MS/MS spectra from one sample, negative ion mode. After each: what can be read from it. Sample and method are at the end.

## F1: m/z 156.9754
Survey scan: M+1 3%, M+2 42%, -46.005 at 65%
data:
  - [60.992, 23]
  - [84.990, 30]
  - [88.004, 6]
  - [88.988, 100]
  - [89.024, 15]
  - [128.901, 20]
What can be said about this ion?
Probably not a sample metabolite as such: magnesium adduct ion, MgC5H2O3Na-. Eluted at 452 s. Collision energy 40.

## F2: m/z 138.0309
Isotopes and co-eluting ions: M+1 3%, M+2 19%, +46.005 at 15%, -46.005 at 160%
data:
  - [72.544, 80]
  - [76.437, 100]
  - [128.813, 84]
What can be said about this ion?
The ion is C5H4N3O2-. This scan alone may not settle the call. Some main peaks are unassigned, so the spectrum may be mixed. Eluted at 456 s. Collision energy 40.

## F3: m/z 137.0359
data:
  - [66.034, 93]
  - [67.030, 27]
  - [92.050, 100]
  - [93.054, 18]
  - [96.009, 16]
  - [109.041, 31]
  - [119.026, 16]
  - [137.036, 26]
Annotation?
Ion formula probably C6H5N2O2-. The spectrum may be mixed. Eluted at 458 s. Collision energy 40.
Fragment ions: 137.036 C6H5N2O2- (precursor); 109.041 C5H5N2O-; 96.009 C4H2NO2-; 67.030 C3H3N2-; 66.034 C4H4N-

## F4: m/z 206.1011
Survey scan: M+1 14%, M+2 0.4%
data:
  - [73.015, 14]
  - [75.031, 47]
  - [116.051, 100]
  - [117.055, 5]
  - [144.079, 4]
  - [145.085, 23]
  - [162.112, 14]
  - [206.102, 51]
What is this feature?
Mass differences fit CO2 to 162.112. No formula scored well. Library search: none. Eluted at 458 s. Collision energy 40.

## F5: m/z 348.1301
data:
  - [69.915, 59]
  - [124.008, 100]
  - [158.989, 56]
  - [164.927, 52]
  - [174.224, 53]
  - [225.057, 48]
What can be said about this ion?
The ion is C14H22NO9-. This scan alone may not settle the call. Some main peaks are unassigned, so the spectrum may be mixed. Eluted at 462 s. Collision energy 40.

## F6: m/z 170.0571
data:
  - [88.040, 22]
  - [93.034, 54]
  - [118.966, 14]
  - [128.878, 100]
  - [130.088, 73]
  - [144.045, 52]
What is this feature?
Ion formula probably C6H8N3O3-. This ion alone may not settle the call. Some main peaks are unassigned, so the spectrum may be mixed. The spectrum may be mixed. Eluted at 468 s. Collision energy 40.

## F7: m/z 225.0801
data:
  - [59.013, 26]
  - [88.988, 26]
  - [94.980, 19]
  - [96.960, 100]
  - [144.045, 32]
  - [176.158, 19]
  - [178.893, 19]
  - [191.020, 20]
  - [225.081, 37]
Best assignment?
Likely formula C8H18O5S ([M-H]-, ion C8H17O5S-). This scan alone may not settle the call. The spectrum may be mixed. Eluted at 479 s. Collision energy 40.
Fragment ions: 225.081 C8H17O5S- (precursor); 96.960 HO4S-; 94.980 CH3O3S-; 88.988 C2HO4-; 59.013 C2H3O2-
Chance of each structure for C8H18O5S [M-H]-: 0.06 [(3R,6R)-6-hydroxyoctan-3-yl] hydrogen sulfate, CCC(O)CCC(CC)OS(=O)(=O)O; 0.06 5-hydroxyoctan-3-yl hydrogen sulfate, CCCC(O)CC(CC)OS(=O)(=O)O; 0.04 (2-ethyl-3-hydroxyhexyl) hydrogen sulfate, CCCC(O)C(CC)COS(=O)(=O)O; 0.03 (6-hydroxy-2-methylheptan-3-yl) hydrogen sulfate, CC(O)CCC(OS(=O)(=O)O)C(C)C; 0.81 not listed

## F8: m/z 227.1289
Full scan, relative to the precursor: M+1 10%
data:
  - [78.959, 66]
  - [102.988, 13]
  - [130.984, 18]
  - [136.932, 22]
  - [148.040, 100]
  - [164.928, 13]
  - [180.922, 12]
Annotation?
Ion formula probably C12H19O4-. Some main peaks are unassigned, so the spectrum may be mixed. Eluted at 481 s. Collision energy 40.

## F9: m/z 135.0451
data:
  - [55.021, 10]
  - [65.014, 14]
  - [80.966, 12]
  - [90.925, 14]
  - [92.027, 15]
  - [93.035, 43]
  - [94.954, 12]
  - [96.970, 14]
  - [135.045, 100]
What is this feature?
Likely formula C8H8O2 ([M-H]-, ion C8H7O2-). The spectrum may be mixed. Eluted at 490 s. Collision energy 40.

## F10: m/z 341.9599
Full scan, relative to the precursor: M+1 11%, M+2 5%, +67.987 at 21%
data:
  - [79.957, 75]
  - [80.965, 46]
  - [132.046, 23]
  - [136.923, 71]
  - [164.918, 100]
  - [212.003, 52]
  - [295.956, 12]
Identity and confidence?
Reads as inorganic or metal-containing ion. Eluted at 494 s. Collision energy 40.

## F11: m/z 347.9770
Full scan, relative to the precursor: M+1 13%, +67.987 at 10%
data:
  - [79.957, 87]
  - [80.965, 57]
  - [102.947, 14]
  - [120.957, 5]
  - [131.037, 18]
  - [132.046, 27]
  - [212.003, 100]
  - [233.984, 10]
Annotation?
Ranked ion formulas (unconfirmed): C10H7FN3O6S2- (score 0.12, explains 62%). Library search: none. Eluted at 496 s. Collision energy 40.

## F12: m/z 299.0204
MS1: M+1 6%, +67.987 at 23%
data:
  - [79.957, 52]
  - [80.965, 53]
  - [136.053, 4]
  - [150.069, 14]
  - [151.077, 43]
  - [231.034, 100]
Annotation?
Likely formula C9H12O5S ([M-H+HCOONa]-, ion C10H12NaO7S-). This ion alone may not settle the call. Eluted at 496 s. Collision energy 40.
Fragment ions: 231.034 C9H11O5S-; 151.077 C9H11O2-; 150.069 C9H10O2-•; 80.965 HO3S-

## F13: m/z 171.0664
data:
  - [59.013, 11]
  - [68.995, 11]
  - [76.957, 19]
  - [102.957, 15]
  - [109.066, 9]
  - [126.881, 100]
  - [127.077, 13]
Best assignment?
Ion formula probably C8H11O4-. This spectrum alone may not be enough to confirm it. Some main peaks are unassigned, so the spectrum may be mixed. The spectrum may be mixed. Eluted at 500 s. Collision energy 40.

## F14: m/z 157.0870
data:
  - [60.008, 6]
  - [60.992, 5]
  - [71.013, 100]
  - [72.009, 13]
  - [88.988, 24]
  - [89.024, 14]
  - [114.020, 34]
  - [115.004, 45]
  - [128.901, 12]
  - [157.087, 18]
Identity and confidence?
Ion formula probably C8H13O3-. The spectrum may be mixed. Eluted at 513 s. Collision energy 40.

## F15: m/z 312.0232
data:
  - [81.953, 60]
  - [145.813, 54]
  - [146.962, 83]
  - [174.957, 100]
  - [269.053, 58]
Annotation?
Reads as inorganic or metal-containing ion. The spectrum may be mixed. Eluted at 513 s. Collision energy 40.

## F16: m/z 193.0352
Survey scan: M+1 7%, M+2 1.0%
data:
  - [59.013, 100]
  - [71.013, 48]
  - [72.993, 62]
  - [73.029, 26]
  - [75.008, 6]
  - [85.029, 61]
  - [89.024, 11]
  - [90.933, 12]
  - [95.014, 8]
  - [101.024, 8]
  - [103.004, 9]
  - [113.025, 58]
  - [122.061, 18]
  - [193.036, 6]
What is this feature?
Tentatively 2,3,4,5-tetrahydroxy-6-oxohexanoic acid, O=CC(O)C(O)C(O)C(O)C(=O)O or a related isomer (C6H10O7, [M-H]-). Eluted at 523 s. Collision energy 40.
Fragment ions: 193.036 C6H9O7- (precursor); 113.025 C5H5O3-; 103.004 C3H3O4-; 101.024 C4H5O3-; 95.014 C5H3O2-; 89.024 C3H5O3-; 85.029 C4H5O2-; 75.008 C2H3O3-; 73.029 C3H5O2-; 72.993 C2HO3-; 71.013 C3H3O2-; 59.013 C2H3O2-
Chance of each structure for C6H10O7 [M-H]-: 0.50 2,3,4,5-tetrahydroxy-6-oxohexanoic acid, O=CC(O)C(O)C(O)C(O)C(=O)O; 0.14 Glucuronic acid, O=C(O)C1OC(O)C(O)C(O)C1O; 0.36 not listed

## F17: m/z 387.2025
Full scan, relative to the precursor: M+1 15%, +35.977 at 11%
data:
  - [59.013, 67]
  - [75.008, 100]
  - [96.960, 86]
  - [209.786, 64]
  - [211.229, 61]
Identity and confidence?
Ion formula probably C19H31O8-. Some main peaks are unassigned, so the spectrum may be mixed. Eluted at 526 s. Collision energy 40.

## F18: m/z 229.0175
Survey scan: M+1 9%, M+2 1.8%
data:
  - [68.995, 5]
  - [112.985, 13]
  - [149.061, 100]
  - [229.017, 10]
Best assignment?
Ion formula probably C9H9O5S-. Eluted at 539 s. Collision energy 40.
Fragment ions: 229.017 C9H9O5S- (precursor); 149.061 C9H9O2-

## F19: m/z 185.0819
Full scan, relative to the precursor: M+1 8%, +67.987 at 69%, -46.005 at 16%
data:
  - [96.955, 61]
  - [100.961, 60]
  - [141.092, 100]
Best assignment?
The ion is C9H13O4-. Some main peaks are unassigned, so the spectrum may be mixed. Eluted at 543 s. Collision energy 40.

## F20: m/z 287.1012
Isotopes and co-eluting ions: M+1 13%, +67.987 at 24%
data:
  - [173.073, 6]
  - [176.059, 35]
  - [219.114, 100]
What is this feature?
Likely formula C12H16N2O2 ([M-H+HCOONa]-, ion C13H16N2NaO4-). This ion alone may not settle the call. Eluted at 551 s. Collision energy 40.
Fragment ions: 219.114 C12H15N2O2-; 176.059 C9H8N2O2-•; 173.073 C10H9N2O-

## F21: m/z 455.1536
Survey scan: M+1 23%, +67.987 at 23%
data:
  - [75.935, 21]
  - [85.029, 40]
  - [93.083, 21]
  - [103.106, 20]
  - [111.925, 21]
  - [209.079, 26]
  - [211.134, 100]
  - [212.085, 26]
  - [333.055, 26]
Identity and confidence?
Ion formula probably C19H28NaO11-. This ion alone may not settle the call. Eluted at 552 s. Collision energy 40.
Fragment ions: 212.085 C14H12O2-•; 211.134 C12H19O3-; 209.079 C9H14NaO4-; 85.029 C4H5O2-

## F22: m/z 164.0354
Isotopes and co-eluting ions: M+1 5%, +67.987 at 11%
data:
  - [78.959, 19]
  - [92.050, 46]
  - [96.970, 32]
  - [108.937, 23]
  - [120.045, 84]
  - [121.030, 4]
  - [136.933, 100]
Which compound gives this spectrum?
Likely formula C8H7NO3 ([M-H]-, ion C8H6NO3-). Some main peaks are unassigned, so the spectrum may be mixed. Eluted at 554 s. Collision energy 40.

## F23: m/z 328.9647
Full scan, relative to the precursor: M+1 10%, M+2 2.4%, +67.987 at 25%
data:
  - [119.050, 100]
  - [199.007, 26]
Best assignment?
Ranked ion formulas (unconfirmed): C8H9O10S2- (score 0.98, explains 57%). The first would be C8H10O10S2 as [M-H]-. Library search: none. Eluted at 564 s. Collision energy 40.

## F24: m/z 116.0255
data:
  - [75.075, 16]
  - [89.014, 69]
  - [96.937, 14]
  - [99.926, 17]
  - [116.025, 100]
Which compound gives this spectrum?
Likely formula C6H3N3 ([M-H]-, ion C6H2N3-). Eluted at 565 s. Collision energy 40.

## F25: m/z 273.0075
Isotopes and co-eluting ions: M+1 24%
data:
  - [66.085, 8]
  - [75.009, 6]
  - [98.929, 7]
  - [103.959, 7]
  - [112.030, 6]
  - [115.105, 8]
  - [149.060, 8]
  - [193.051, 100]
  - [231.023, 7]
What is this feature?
Ion formula probably C10H9O7S-. Eluted at 572 s. Collision energy 40.
Fragment ions: 193.051 C10H9O4-; 149.060 C9H9O2-; 75.009 C2H3O3-
Chance of each structure for C10H10O7S [M-H]-: 0.29 ferulic acid 4-sulfate, COc1cc(C=CC(=O)O)ccc1OS(=O)(=O)O; 0.71 not listed

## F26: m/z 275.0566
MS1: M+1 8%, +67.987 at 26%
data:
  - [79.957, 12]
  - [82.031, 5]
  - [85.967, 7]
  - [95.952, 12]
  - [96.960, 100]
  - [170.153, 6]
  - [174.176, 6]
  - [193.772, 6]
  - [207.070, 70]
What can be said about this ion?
Ion formula probably C9H16NaO6S-. This ion alone may not settle the call. Eluted at 594 s. Collision energy 40.
Fragment ions: 207.070 C8H15O4S-; 96.960 HO4S-

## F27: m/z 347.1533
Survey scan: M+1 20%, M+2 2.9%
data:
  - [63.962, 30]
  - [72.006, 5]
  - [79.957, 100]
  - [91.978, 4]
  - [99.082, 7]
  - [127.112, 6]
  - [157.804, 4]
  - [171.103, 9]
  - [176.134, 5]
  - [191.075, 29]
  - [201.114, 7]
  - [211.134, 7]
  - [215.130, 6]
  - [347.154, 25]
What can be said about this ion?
No formula scored well. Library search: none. Eluted at 613 s. Collision energy 40.

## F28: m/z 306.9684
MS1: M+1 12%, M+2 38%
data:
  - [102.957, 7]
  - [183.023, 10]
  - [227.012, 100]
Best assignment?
Ion formula probably C10H8ClO7S-. Eluted at 624 s. Collision energy 40.
Fragment ions: 227.012 C10H8ClO4-; 183.023 C9H8ClO2-

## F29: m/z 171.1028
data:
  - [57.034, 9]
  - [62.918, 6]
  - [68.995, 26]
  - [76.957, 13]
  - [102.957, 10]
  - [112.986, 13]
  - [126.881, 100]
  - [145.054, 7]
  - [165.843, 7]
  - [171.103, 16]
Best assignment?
Ion formula probably C9H15O3-. Possibly formed in the source. Some main peaks are unassigned, so the spectrum may be mixed. The spectrum may be mixed. Eluted at 632 s. Collision energy 40.

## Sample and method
Species: Canis lupus familiaris
Mass spectrometer: Thermo Q Exactive Orbitrap
Material: serum
Sample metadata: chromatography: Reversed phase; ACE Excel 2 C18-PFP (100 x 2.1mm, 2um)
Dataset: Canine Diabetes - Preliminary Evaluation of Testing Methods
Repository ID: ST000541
